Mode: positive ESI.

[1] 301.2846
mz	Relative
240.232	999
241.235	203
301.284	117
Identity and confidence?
Likely lauramidopropyl dimethylamine oxide, CCCCCCCCCCCC(=O)NCCC[N+](C)(C)[O-] or a close isomer (C17H36N2O2, [M+H]+). Retention time: 270 s.
Peak formulas, by exact mass: 240.232 = C15H30NO+ loss of C2H7NO; 301.284 = C17H37N2O2+ precursor
Candidates for C17H36N2O2 [M+H]+, with the chance of each: lauramidopropyl dimethylamine oxide, CCCCCCCCCCCC(=O)NCCC[N+](C)(C)[O-] (0.76); something else (0.24)

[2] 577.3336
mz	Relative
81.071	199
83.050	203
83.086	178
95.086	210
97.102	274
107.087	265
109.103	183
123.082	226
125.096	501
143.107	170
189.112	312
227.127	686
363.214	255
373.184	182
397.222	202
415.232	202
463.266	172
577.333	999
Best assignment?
Best ion formula, uncertain: C30H50NaO9+. Another ion of the same compound would help confirm this. Retention time: 270 s.
Peak formulas, by exact mass: 83.050 = C5H7O+; 83.086 = C6H11+; 95.086 = C7H11+; 97.102 = C7H13+; 143.107 = C8H15O2+; 189.112 = C9H17O4+; 227.127 = C12H19O4+; 363.214 = C19H32NaO5+; 397.222 = C21H33O7+; 463.266 = C24H40NaO7+; 577.333 = C30H50NaO9+ precursor

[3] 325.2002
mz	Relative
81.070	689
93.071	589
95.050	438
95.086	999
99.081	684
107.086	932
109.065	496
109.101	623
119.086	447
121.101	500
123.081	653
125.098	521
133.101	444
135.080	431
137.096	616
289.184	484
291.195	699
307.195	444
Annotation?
A weak lead: FA 18:4;O3, C18H28O5, [M+H]+. Retention time: 272 s.
Peak formulas, by exact mass: 81.070 = C6H9+; 95.050 = C6H7O+; 95.086 = C7H11+; 99.081 = C6H11O+; 107.086 = C8H11+; 109.065 = C7H9O+; 109.101 = C8H13+; 119.086 = C9H11+; 133.101 = C10H13+; 137.096 = C9H13O+

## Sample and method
Listed for the study as a whole: Homo sapiens, environmental samples
Acquired on: Orbitrap (Q-Exactive)
Study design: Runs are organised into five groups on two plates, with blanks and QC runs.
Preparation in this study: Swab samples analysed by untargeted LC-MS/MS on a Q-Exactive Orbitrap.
Material: swab
MassIVE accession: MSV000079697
